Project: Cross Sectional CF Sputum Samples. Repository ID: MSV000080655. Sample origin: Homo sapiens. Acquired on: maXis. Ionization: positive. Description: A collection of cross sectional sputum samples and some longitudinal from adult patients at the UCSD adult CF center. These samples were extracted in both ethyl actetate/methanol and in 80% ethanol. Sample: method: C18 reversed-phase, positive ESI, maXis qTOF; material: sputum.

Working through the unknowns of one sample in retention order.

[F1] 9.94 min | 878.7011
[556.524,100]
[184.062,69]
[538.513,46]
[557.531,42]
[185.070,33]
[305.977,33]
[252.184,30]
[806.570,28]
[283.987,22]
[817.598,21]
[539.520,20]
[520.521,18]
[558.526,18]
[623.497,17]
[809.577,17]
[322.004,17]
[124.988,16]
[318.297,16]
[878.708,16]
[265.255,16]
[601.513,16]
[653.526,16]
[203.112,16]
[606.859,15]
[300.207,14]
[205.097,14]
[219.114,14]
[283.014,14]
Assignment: Tentative composition C52H97NO7P+. This scan alone may not settle the call.

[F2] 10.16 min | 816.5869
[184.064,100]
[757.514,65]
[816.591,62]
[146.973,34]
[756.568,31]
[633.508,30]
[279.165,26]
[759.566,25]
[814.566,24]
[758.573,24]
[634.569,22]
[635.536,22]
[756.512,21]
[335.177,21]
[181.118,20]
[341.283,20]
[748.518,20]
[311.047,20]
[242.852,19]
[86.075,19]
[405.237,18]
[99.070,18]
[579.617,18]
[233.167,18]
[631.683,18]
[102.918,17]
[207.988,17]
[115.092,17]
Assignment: Tentative composition C46H84NNaO7P+. Another ion of the same compound would help confirm this.

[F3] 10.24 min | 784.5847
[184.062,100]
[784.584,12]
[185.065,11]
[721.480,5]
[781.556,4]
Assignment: Composition C44H83NO8P+; not identified further. This scan alone may not settle the call. Some main peaks are unassigned, so the spectrum may be mixed.

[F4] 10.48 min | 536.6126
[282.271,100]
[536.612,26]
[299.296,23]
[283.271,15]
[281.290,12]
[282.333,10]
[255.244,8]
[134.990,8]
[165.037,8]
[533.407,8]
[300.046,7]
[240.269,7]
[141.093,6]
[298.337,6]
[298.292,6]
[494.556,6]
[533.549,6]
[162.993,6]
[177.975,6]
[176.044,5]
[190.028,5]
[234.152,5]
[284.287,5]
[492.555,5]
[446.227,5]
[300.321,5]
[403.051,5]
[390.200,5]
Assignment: Tentative composition C37H78N+. Some main peaks are unassigned, so the spectrum may be mixed.

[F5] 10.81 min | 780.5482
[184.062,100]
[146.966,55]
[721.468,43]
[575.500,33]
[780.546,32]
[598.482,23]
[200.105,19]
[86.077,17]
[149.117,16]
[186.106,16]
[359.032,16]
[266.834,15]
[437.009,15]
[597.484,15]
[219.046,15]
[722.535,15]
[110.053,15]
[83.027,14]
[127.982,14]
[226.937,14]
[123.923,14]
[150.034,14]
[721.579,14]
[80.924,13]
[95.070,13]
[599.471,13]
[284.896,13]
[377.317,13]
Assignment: Tentative composition C44H79NO8P+. This scan alone may not settle the call.

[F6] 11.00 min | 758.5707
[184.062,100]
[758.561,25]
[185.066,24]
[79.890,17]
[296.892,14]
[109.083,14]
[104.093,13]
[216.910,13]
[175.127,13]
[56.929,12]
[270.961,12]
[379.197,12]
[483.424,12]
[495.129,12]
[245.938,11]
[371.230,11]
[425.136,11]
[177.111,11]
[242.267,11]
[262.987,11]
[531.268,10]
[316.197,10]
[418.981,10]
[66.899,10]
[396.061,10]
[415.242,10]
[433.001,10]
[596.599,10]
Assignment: Tentative composition C42H81NO8P+. This scan alone may not settle the call. Some main peaks are unassigned, so the spectrum may be mixed.

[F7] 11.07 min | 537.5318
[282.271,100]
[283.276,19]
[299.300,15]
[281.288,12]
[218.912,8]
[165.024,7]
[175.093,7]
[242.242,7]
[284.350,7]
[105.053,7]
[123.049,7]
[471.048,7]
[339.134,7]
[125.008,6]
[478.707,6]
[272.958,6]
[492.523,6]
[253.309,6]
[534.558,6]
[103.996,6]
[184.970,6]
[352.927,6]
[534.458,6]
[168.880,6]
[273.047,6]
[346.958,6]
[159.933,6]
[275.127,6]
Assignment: Tentative composition C34H69N2O2+. This scan alone may not settle the call. Some main peaks are unassigned, so the spectrum may be mixed.

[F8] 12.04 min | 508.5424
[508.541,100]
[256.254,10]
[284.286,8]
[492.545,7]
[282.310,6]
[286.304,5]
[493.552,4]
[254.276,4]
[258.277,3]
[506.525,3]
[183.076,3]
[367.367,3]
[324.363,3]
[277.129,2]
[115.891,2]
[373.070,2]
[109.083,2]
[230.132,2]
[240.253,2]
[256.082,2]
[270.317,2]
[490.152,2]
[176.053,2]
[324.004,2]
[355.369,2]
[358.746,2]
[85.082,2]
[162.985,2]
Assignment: Tentative composition C34H70NO+. This scan alone may not settle the call.

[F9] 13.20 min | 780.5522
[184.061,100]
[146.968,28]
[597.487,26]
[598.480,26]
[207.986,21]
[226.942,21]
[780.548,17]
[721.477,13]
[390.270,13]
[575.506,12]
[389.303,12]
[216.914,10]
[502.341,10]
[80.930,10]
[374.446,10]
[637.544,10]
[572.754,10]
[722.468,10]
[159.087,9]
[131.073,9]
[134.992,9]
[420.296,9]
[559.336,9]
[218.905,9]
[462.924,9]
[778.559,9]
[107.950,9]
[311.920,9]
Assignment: Tentative composition C42H80NNaO8P+. Estimated probability 0.69.
Peak assignments: m/z 780.548 precursor; m/z 721.477 C39H71NaO8P+ (C3H9N lost)
